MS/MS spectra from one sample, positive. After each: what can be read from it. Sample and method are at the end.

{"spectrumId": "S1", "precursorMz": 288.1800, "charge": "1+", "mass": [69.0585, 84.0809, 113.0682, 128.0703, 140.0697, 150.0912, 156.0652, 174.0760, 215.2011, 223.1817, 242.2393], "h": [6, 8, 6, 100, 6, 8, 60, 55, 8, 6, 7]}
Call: C14H26NO5+; most likely C14H25NO5 as [M+H]+. No structure assigned. Likely class: Carboxylic acids and derivatives. Estimated probability 0.88. Retention 166 s.
Peaks: 84.0809: C5H10N+ | 128.0703: C6H10NO2+ | 140.0697: C7H10NO2+ | 150.0912: C9H12NO+ | 156.0652: C7H10NO3+ | 174.0760: C7H12NO4+

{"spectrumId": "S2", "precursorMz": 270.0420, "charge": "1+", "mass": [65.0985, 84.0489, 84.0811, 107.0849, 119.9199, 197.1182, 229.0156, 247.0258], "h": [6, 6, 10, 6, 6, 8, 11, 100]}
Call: Low-mass fragments fit 107.0849 C8H11+, 84.0811 C5H10N+. Retention 165 s.

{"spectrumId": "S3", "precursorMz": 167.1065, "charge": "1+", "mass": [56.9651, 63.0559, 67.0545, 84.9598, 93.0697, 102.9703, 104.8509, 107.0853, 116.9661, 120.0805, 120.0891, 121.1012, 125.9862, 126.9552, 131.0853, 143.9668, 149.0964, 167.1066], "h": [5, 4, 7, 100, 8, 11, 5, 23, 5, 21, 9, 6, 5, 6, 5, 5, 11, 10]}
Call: Mass differences fit H2O to 149.0964, C2H4O2 to 107.0853. Low-mass fragments fit 149.0964 C10H13O+, 121.1012 C9H13+, 120.0805 C8H10N+, 107.0853 C8H11+, 93.0697 C7H9+, 67.0545 C5H7+. Retention 164 s.

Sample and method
Species: Mus musculus
MS platform: Q Exactive
Sleep: sleep deprivation
Extract: methanol-water (1:1)
Time: post stress
Strain: C57BL/6N
Latitude and longitude as deposited: 42.06 N, 87.67 W
Method: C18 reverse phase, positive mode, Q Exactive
Material: stool
Treatment: MV
Dataset: ONR Primary - Stool
Keywords: sleep, GNPS, ONR, Stool, Metabolomics
